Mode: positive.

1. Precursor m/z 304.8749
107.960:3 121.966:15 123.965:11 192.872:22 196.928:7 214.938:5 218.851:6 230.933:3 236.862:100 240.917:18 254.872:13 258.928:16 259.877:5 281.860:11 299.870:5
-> Reads as inorganic or metal-containing ion.

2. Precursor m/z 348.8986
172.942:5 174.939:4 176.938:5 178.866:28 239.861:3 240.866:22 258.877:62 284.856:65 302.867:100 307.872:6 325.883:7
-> Reads as inorganic or metal-containing ion.

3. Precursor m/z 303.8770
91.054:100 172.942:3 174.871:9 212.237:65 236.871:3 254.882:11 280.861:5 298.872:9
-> Reads as inorganic or metal-containing ion.

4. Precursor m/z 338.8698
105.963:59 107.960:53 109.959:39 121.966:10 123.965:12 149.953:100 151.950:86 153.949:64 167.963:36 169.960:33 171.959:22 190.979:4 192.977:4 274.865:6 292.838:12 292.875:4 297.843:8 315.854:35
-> Reads as inorganic or metal-containing ion.

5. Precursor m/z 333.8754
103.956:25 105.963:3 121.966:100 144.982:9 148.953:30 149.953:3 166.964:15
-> Reads as inorganic or metal-containing ion.

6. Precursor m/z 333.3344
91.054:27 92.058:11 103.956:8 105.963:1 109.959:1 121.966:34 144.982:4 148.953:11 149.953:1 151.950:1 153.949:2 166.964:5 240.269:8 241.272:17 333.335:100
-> Composition C23H42N+; not identified further. The selected precursor is its M+1 isotope peak.

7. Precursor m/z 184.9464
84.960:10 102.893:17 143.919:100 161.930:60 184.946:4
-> Reads as inorganic or metal-containing ion.

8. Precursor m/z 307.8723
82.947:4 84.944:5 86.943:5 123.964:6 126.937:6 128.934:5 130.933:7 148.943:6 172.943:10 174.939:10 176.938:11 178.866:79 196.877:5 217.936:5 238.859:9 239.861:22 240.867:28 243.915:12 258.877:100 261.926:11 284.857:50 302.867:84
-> Reads as inorganic or metal-containing ion.

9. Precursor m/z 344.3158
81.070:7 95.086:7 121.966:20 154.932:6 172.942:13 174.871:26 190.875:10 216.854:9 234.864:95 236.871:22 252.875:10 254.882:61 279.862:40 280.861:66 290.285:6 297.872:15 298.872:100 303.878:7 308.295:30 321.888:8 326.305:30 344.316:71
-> Losses from the precursor: H2O to 326.305, 2 H2O to 308.295. C20H42NO3+; most likely C20H41NO3 as [M+H]+. No structure assigned. Some main peaks are unassigned, so the spectrum may be mixed.

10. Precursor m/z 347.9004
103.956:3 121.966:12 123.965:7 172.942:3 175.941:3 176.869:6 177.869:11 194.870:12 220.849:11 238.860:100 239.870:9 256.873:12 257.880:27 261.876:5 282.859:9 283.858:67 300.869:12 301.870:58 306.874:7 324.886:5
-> Reads as inorganic or metal-containing ion.

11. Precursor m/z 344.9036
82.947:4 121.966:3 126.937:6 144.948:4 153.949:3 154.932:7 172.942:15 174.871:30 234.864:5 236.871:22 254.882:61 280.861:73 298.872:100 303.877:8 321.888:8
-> Reads as inorganic or metal-containing ion.

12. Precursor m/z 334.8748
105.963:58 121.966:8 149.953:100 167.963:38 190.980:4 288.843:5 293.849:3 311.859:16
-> Reads as inorganic or metal-containing ion.

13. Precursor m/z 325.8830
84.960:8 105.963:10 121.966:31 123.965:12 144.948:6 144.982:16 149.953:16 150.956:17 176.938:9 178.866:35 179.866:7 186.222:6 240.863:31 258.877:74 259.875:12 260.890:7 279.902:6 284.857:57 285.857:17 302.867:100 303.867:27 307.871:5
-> Reads as inorganic or metal-containing ion.

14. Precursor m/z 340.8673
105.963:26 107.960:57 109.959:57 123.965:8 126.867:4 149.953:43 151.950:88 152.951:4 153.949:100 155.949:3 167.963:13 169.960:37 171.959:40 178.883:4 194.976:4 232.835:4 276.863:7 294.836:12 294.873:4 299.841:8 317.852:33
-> Reads as inorganic or metal-containing ion.

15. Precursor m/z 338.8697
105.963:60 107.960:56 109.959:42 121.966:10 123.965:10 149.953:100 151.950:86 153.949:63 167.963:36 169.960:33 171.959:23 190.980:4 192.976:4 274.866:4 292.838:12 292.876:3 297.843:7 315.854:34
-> Reads as inorganic or metal-containing ion.

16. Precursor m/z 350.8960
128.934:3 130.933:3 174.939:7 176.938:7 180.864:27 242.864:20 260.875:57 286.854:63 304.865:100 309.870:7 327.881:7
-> Reads as inorganic or metal-containing ion.

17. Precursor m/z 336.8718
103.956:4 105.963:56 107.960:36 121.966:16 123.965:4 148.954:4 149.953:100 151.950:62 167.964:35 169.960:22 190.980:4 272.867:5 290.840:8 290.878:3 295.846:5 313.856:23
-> Reads as inorganic or metal-containing ion.

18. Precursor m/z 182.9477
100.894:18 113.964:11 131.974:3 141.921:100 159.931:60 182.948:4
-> Reads as inorganic or metal-containing ion.

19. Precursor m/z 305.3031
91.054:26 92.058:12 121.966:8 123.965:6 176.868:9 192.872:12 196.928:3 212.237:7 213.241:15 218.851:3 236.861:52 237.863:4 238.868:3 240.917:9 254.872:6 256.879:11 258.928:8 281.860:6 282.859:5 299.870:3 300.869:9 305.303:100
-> Composition C21H38N+; not identified further. The selected precursor is its M+1 isotope peak.

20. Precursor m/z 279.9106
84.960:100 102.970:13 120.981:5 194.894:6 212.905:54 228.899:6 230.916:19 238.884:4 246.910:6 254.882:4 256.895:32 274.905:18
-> Reads as inorganic or metal-containing ion.

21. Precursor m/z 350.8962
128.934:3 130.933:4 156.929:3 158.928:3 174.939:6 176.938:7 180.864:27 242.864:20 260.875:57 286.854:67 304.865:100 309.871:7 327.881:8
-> Reads as inorganic or metal-containing ion.

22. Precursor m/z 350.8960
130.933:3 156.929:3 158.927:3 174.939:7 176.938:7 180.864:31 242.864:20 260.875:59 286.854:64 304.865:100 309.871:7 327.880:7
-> Reads as inorganic or metal-containing ion.

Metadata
Mass spectrometer: Q Exactive
Preparation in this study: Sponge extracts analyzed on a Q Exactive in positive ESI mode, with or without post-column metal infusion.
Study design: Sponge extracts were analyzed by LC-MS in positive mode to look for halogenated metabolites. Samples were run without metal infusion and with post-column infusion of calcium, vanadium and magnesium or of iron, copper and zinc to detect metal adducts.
Sample metadata: method: positive mode, Fe/Cu/Zn infusion; material: sponge extract
Data set: 06102022 QE pos-mode
Repository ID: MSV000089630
